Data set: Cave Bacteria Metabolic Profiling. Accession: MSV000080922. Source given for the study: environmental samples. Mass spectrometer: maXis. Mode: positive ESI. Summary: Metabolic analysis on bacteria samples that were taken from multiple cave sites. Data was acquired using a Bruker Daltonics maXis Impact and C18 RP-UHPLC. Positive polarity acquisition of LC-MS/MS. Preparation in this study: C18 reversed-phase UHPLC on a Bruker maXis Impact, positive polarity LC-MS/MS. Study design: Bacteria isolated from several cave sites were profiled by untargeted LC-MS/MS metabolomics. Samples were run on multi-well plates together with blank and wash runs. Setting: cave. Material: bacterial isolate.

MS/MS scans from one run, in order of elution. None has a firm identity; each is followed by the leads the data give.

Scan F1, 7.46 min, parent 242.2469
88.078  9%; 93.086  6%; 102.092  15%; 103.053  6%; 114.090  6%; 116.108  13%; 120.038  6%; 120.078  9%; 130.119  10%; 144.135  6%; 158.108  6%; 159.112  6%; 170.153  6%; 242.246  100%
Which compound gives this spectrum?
Ion formula C15H32NO+; adduct and structure open. A better scan would help confirm this.

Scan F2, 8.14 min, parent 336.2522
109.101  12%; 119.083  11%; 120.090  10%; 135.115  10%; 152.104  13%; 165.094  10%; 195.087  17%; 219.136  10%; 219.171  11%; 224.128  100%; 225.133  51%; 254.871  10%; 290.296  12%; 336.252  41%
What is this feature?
Tentative composition C20H34NO3+.

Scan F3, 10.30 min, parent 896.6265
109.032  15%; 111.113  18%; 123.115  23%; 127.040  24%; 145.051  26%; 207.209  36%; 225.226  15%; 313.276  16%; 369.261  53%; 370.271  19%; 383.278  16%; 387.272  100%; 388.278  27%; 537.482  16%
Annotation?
Not annotated.

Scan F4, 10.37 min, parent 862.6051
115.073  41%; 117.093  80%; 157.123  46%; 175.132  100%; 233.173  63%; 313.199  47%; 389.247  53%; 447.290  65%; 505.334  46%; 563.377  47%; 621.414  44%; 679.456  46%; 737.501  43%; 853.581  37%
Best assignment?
Fragments with one fitting formula: 117.093 C6H13O2+.

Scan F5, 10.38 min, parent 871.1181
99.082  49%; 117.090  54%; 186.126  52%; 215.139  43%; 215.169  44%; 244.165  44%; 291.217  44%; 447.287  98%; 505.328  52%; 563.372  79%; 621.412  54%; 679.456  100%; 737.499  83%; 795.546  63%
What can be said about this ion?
Unassigned.
